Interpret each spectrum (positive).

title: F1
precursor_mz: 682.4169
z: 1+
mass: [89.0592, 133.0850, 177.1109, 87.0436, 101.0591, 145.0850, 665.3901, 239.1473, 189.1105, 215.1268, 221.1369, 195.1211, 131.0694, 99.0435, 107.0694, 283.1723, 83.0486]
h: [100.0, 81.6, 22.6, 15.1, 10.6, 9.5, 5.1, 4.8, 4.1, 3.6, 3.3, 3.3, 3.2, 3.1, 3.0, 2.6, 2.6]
assignment: ["C4H9O2+", "C6H13O3+", "C8H17O4+", "C4H7O2+", "C5H9O2+", "C7H13O3+", "C29H61O16+ loss of NH3", "C10H23O6+", "C9H17O4+", null, null, null, null, null, null, null, null]
Call: Ion C29H64NO16+, likely [M+NH4]+ of C29H60O16; structure open. Confidence 0.79. Retention 4.3 min.
Chance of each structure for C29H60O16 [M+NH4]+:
OCCOCCOCCOCCOCCOCCOCCOCC(O)COCCOCCOCCOCCOCCOCCO (in silico) 0.09
COC(O)COCCOCCOCCOCCOCCOCCOCCOCCOCCOCCOCCOCCOCCO 0.05
OCCOCCOCCOCCOCCOCCOCC(O)CC(O)COCCOCCOCCOCCOCCOCCO (in silico) 0.03
other 0.83

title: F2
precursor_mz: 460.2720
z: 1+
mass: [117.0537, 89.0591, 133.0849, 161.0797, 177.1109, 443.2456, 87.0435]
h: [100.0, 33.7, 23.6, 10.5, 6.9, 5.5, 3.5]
assignment: ["C5H9O3+", "C4H9O2+", "C6H13O3+", "C7H13O4+", "C8H17O4+", "C19H39O11+ loss of NH3", null]
Call: [M+NH4]+ of C19H38O11, probably COC(=O)COCCOCCOCCOCCOCCOCCOCCOCCO. Likely class: Carboxylic acids and derivatives. Confidence 0.74. Retention 4.3 min.
Chance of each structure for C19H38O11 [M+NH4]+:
COC(=O)COCCOCCOCCOCCOCCOCCOCCOCCO 0.74
O=C(O)CCOCCOCCOCCOCCOCCOCCOCCOCCO 0.05
other 0.21

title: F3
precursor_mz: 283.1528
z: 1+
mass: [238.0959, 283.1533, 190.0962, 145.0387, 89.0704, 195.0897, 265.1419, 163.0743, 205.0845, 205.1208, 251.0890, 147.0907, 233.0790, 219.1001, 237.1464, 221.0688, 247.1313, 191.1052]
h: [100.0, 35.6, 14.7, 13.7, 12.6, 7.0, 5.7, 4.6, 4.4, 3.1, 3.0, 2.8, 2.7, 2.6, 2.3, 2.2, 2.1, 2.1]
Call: Likely calcium adduct ion: CaC10H26N3O2Na+. Confidence 0.61. Retention 4.4 min.

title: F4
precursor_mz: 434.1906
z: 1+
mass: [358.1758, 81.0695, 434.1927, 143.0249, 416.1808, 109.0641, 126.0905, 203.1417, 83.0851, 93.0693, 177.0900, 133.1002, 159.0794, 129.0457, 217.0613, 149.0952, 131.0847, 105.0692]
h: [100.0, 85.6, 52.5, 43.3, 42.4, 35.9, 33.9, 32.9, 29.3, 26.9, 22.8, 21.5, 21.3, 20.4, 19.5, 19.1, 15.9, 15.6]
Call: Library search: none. Formula candidates: C19H33NO8P+ (100% of fragment height). If right, neutral C19H32NO8P, [M+H]+. Assuming C19H33NO8P+: peaks explained: 416.1808 C19H31NO7P+, 358.1758 C17H29NO5P+, 217.0613 C9H14O4P+, 203.1417 C14H19O+, 177.0900 C11H13O2+, 159.0794 C11H11O+, 149.0952 C10H13O+, 133.1002 C10H13+, 131.0847 C10H11+, 126.0905 C7H12NO+, 109.0641 C7H9O+, 105.0692 C8H9+, 93.0693 C7H9+, 83.0851 C6H11+, 81.0695 C6H9+. Mass differences fit H2O to 416.1808. Retention 4.4 min.

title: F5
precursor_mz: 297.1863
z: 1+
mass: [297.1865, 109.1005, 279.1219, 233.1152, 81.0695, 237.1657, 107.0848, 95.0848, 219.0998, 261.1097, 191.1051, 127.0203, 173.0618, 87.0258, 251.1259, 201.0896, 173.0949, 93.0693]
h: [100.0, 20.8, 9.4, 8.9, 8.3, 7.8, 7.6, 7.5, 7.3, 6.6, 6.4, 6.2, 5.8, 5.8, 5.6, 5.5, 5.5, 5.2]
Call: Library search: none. Formula: undetermined. Mass differences fit C2H4O2 to 237.1657. Low-mass fragments fit 109.1005 C8H13+, 107.0848 C8H11+, 95.0848 C7H11+, 93.0693 C7H9+, 81.0695 C6H9+. Retention 4.4 min.

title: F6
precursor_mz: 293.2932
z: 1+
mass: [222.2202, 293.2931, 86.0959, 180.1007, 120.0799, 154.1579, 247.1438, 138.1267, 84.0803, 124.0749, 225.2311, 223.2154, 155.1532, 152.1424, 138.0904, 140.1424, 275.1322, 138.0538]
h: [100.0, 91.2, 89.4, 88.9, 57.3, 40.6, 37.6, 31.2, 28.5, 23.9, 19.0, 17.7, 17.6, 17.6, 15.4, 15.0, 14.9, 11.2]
assignment: ["C15H28N+ loss of C4H9N", "precursor", "C5H12N+", null, "C8H10N+", "C10H20N+", null, "C9H16N+", "C5H10N+", null, "C14H29N2+ loss of C5H8", "C14H27N2+ loss of C5H10", "C9H19N2+", "C10H18N+", null, "C9H18N+", null, null]
Call: Composition C19H37N2+; not identified further. This scan alone may not settle the call. Confidence 0.97. Retention 4.4 min.

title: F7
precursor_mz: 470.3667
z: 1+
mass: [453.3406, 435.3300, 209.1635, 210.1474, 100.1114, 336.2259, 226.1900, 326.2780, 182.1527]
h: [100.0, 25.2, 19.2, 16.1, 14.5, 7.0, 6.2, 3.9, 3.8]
assignment: ["C24H45N4O4+ loss of NH3", "C24H43N4O3+ loss of H2O + NH3", "C12H21N2O+", "C12H20NO2+", "C6H14N+", null, "C12H24N3O+", null, null]
Call: Tentatively O=C1CCCCC(=O)NCCCCCCNC(=O)CCCCC(=O)NCCCCCCN1 (C24H44N4O4, [M+NH4]+). Likely class: Lactams. Confidence 0.68. Retention 4.5 min.
Chance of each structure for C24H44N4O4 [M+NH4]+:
O=C1CCCCC(=O)NCCCCCCNC(=O)CCCCC(=O)NCCCCCCN1 0.68
other 0.32

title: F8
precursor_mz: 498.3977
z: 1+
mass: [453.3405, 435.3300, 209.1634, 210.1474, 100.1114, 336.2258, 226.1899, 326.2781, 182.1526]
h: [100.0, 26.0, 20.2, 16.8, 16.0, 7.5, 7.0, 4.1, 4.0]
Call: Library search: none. Formula: undetermined. Mass differences fit C2H7N to 453.3405. Low-mass fragments fit 100.1114 C6H14N+. Retention 4.5 min.

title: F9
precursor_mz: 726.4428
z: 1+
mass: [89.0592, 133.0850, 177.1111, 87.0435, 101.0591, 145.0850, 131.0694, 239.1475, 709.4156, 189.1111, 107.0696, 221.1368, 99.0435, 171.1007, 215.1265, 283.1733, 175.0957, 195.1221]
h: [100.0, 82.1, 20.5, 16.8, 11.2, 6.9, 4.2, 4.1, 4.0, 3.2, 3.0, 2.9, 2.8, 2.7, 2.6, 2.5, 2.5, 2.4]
assignment: ["C4H9O2+", "C6H13O3+", "C8H17O4+", "C4H7O2+", "C5H9O2+", "C7H13O3+", "C6H11O3+", "C10H23O6+", "C31H65O17+ loss of NH3", null, null, null, null, null, null, null, null, null]
Call: Ion C31H68NO17+, likely [M+NH4]+ of C31H64O17; structure open. Likely class: Glycerolipids. Confidence 0.81. Retention 4.5 min.
Chance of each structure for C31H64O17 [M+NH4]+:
OCCOCCOCCOCCOCCOCCOCCOCC(O)COCCOCCOCCOCCOCCOCCOCCO (in silico) 0.07
OCCOCCOCCOCCOCCOCCOCCOCCOCC(O)COCCOCCOCCOCCOCCOCCO (in silico) 0.03
other 0.90

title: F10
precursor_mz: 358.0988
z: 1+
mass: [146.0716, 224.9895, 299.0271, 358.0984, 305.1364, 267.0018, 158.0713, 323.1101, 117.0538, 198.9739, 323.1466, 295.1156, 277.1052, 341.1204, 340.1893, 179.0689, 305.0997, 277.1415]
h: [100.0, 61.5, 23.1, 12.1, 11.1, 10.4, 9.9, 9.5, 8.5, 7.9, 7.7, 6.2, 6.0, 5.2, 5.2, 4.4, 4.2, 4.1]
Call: Reads as metal adduct ion. Confidence 0.52. Retention 4.5 min.

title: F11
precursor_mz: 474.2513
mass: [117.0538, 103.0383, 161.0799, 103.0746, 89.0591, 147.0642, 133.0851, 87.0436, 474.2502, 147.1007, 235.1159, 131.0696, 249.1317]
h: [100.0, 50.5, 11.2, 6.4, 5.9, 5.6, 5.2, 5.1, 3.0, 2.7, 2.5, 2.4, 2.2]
assignment: ["C5H9O3+", "C4H7O3+", "C7H13O4+", "C5H11O2+", "C4H9O2+", "C6H11O4+", "C6H13O3+", "C4H7O2+", "precursor", null, null, null, null]
Call: [M+NH4]+ of C19H36O12, probably COC(=O)COCCOCCOCCOCCOCCOCCOCCOCC(=O)O. Likely class: Carboxylic acids and derivatives. Confidence 0.72. Retention 4.5 min.
Chance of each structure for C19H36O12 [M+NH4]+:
COC(=O)COCCOCCOCCOCCOCCOCCOCCOCC(=O)O 0.72
other 0.28

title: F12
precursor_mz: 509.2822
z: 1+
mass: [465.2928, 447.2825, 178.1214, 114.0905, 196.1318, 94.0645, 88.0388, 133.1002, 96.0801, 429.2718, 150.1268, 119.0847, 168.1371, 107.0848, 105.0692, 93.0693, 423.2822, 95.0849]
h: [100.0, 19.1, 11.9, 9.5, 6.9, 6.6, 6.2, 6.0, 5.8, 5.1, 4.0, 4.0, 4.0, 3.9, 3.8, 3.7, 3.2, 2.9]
assignment: ["C25H41N2O6+ loss of CO2", "C25H39N2O5+ loss of CH2O3", "C11H16NO+", "C6H12NO+", "C11H18NO2+", "C6H8N+", "C3H6NO2+", "C10H13+", "C6H10N+", "C25H37N2O4+ loss of CH4O4", "C10H16N+", "C9H11+", null, null, null, null, null, null]
Call: Tentative composition C26H41N2O8+. Confidence 0.65. Retention 4.6 min.

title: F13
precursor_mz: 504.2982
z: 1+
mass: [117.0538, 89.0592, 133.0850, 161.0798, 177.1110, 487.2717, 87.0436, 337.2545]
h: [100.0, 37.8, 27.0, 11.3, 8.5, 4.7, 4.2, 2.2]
assignment: ["C5H9O3+", "C4H9O2+", "C6H13O3+", "C7H13O4+", "C8H17O4+", "C21H43O12+ loss of NH3", "C4H7O2+", null]
Call: [M+NH4]+ of C21H42O12, probably COC(=O)COCCOCCOCCOCCOCCOCCOCCOCCOCCO. Likely class: Carboxylic acids and derivatives. Confidence 0.78. Retention 4.6 min.
Chance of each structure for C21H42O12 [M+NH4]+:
COC(=O)COCCOCCOCCOCCOCCOCCOCCOCCOCCO 0.78
other 0.22

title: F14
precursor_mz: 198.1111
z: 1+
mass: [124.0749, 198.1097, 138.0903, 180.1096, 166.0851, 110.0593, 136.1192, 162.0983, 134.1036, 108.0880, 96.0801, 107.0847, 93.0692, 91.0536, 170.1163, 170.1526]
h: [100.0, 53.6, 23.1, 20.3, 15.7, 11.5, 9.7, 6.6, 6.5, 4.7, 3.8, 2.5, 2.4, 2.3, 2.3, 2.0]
assignment: ["C7H10NO+ loss of C3H6O2", "precursor", "C8H12NO+ loss of C2H4O2", null, "C9H12NO2+ loss of CH4O", "C6H8NO+ loss of C4H8O2", null, null, null, null, null, null, null, null, null, null]
Call: Ion C10H16NO3+, likely [M+H]+ of C10H15NO3; structure open. Confidence 0.70. Retention 4.6 min.

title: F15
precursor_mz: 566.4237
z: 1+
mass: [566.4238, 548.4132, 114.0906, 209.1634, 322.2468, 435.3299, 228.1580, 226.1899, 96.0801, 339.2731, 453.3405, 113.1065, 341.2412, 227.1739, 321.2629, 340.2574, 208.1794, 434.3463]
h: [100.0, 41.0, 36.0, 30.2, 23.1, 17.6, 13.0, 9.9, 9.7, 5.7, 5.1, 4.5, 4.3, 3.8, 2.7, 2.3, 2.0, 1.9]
assignment: ["precursor", "C30H54N5O4+ loss of H2O", "C6H12NO+", "C12H21N2O+", "C18H32N3O2+", "C24H43N4O3+", "C12H22NO3+", "C12H24N3O+", "C6H10N+", "C18H35N4O2+", "C24H45N4O4+", "C6H13N2+", "C18H33N2O4+", "C12H23N2O2+", "C18H33N4O+", "C18H34N3O3+", "C12H22N3+", "C24H44N5O2+"]
Call: Tentatively O=C1CCCCCNC(=O)CCCCCNC(=O)CCCCCNC(=O)CCCCCNC(=O)CCCCCN1 (C30H55N5O5, [M+H]+). Confidence 0.58. Retention 4.7 min.
Chance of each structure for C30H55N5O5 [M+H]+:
O=C1CCCCCNC(=O)CCCCCNC(=O)CCCCCNC(=O)CCCCCNC(=O)CCCCCN1 0.58
other 0.42

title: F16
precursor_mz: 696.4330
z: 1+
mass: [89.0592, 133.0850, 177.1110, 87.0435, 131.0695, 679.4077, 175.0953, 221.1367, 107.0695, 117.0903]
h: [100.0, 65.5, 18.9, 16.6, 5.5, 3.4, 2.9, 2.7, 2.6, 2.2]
assignment: ["C4H9O2+", "C6H13O3+", "C8H17O4+", "C4H7O2+", "C6H11O3+", null, null, null, null, null]
Call: [M+NH4]+ of C30H62O16, probably HO-PEG15-OH, OCCOCCOCCOCCOCCOCCOCCOCCOCCOCCOCCOCCOCCOCCOCCO. Likely class: Organooxygen compounds. Confidence 0.89. Retention 4.7 min.
Chance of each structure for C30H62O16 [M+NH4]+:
HO-PEG15-OH, OCCOCCOCCOCCOCCOCCOCCOCCOCCOCCOCCOCCOCCOCCOCCO 0.89
other 0.11

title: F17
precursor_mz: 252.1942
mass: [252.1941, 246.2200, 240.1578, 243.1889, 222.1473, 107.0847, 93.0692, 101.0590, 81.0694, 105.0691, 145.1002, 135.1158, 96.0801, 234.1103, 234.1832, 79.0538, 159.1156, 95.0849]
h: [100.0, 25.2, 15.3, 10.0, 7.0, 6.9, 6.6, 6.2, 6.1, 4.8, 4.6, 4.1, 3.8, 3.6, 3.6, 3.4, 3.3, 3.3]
assignment: ["precursor", null, null, null, "C13H20NO2+ loss of C2H6", "C8H11+", "C7H9+", "C5H9O2+", "C6H9+", "C8H9+", null, "C10H15+", "C6H10N+", null, "C15H24NO+ loss of H2O", "C6H7+", "C12H15+ loss of C3H11NO2", "C7H11+"]
Call: Tentative composition C15H26NO2+. Confidence 0.72. Retention 4.7 min.

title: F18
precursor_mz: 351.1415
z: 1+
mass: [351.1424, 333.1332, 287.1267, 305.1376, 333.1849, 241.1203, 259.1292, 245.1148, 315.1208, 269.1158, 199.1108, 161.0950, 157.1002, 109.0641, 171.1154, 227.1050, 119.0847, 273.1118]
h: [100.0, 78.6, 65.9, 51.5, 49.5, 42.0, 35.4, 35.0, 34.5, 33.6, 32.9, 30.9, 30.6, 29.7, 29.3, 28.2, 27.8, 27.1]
assignment: ["precursor", null, "C17H19O4+ loss of CH2O2 + H2O", null, null, "C16H17O2+", null, "C15H17O3+", "C18H19O5+ loss of 2 H2O", "C17H17O3+ loss of CH6O4", "C14H15O+", "C11H13O+", "C12H13+", "C7H9O+", "C13H15+", "C15H15O2+", "C9H11+", null]
Call: Ion C18H23O7+, likely [M+H]+ of C18H22O7; structure open. Confidence 0.86. Retention 4.7 min.

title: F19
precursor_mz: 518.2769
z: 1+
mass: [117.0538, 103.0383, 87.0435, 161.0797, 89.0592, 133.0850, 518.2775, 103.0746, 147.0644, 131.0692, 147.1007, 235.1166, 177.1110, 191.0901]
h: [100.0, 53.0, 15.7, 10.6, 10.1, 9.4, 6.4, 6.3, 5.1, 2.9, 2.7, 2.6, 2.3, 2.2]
assignment: ["C5H9O3+", "C4H7O3+", "C4H7O2+", "C7H13O4+", "C4H9O2+", "C6H13O3+", "precursor", "C5H11O2+", "C6H11O4+", null, null, null, null, null]
Call: Tentatively COC(=O)COCCOCCOCCOCCOCCOCCOCCOCCOCC(=O)O (C21H40O13, [M+NH4]+). Likely class: Carboxylic acids and derivatives. Confidence 0.67. Retention 4.7 min.
Chance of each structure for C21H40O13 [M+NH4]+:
COC(=O)COCCOCCOCCOCCOCCOCCOCCOCCOCC(=O)O 0.67
other 0.33

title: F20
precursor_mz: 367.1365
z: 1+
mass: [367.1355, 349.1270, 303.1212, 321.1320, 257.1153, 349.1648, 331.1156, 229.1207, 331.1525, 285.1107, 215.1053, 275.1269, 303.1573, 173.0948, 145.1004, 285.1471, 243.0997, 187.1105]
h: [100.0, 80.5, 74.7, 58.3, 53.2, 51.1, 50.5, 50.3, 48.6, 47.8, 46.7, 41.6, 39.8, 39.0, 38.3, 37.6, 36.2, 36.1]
assignment: ["precursor", null, "C17H19O5+ loss of CH2O2 + H2O", "C17H21O6+ loss of CH2O2", "C16H17O3+", null, "C18H19O6+ loss of 2 H2O", "C15H17O2+", null, "C17H17O4+ loss of CH6O4", "C14H15O2+", "C16H19O4+ loss of C2H4O4", null, "C12H13O+", "C11H13+", null, "C15H15O3+", "C13H15O+"]
Call: Ion C18H23O8+, likely [M+H]+ of C18H22O8; structure open. Confidence 0.88. Retention 4.7 min.

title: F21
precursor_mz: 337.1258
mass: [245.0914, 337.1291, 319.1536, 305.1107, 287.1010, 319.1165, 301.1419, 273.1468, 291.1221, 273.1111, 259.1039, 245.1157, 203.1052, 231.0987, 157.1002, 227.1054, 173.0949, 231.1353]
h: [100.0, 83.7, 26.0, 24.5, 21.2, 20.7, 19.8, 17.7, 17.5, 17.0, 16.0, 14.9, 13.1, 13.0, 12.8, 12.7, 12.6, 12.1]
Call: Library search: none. Formula: undetermined. Mass differences fit H2O to 319.1165, CH2O2 + H2O to 273.1111. Low-mass fragments fit 157.1002 C12H13+. Retention 4.7 min.

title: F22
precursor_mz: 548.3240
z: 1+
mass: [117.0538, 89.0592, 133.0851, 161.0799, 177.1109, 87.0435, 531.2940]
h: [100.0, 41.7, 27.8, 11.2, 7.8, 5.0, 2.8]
assignment: ["C5H9O3+", "C4H9O2+", "C6H13O3+", "C7H13O4+", "C8H17O4+", "C4H7O2+", null]
Call: [M+NH4]+ of C23H46O13, probably COC(=O)COCCOCCOCCOCCOCCOCCOCCOCCOCCOCCO. Likely class: Carboxylic acids and derivatives. Confidence 0.73. Retention 4.8 min.
Chance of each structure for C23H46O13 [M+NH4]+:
COC(=O)COCCOCCOCCOCCOCCOCCOCCOCCOCCOCCO 0.73
O=C(O)CCOCCOCCOCCOCCOCCOCCOCCOCCOCCOCCO 0.04
other 0.23

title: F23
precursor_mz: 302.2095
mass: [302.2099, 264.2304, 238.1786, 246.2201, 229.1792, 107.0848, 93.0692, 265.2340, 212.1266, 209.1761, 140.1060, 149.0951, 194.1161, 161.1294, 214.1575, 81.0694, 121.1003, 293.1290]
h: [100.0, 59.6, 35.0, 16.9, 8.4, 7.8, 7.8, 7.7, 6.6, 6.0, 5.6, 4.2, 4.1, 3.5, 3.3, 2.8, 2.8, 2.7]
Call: Tentative composition C19H28NO2+. Retention 4.8 min.

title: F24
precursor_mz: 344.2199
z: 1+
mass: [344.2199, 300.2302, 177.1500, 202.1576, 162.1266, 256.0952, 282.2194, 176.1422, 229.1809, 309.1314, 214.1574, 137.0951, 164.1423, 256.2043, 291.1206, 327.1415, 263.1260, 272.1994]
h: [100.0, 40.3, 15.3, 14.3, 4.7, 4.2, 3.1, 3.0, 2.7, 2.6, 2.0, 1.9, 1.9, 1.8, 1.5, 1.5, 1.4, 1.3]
assignment: ["precursor", "C20H30NO+ loss of CO2", "C12H19N+•", "C14H20N+", "C11H16N+", null, "C20H28N+ loss of CH2O3", "C12H18N+", null, null, "C15H20N+", "C9H13O+", "C11H18N+", "C18H26N+ loss of C3H4O3", null, null, null, null]
Call: Ion C21H30NO3+, likely [M+H]+ of C21H29NO3; structure open. Likely class: Pyridines and derivatives. Confidence 0.70. Retention 4.8 min.
Chance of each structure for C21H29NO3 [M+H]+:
CCc1cc(CCC2(C3CCCC3)CC(=O)CC(=O)O2)cc(CC)n1 0.30
other 0.70

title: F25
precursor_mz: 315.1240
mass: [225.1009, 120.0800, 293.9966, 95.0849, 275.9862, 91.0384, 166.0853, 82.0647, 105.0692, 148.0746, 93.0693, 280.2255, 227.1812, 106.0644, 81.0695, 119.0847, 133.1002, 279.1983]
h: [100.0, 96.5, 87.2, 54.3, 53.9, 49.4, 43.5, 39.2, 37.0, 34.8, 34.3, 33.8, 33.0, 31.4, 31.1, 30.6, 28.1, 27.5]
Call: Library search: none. Formula: undetermined. Low-mass fragments fit 133.1002 C10H13+, 120.0800 C8H10N+, 119.0847 C9H11+, 106.0644 C7H8N+, 105.0692 C8H9+, 95.0849 C7H11+, 93.0693 C7H9+, 91.0384 C3H7O3+, 82.0647 C5H8N+, 81.0695 C6H9+. Retention 4.8 min.

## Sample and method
Source given for the study: environmental samples
Acquired on: Q Exactive
Study design: Non-targeted LC-MS/MS of seawater dissolved organic matter and sea spray aerosol from a mesocosm experiment with induced phytoplankton blooms. Samples come from three blooms and replicate mesocosm tanks (MART A, B, C), with filter, PPL and methanol blanks.
This injection: setting: BEAST 2018 mesocosm experiment; material: seawater dissolved organic matter; extract: PPL solid-phase extraction; bloom: 3
Project: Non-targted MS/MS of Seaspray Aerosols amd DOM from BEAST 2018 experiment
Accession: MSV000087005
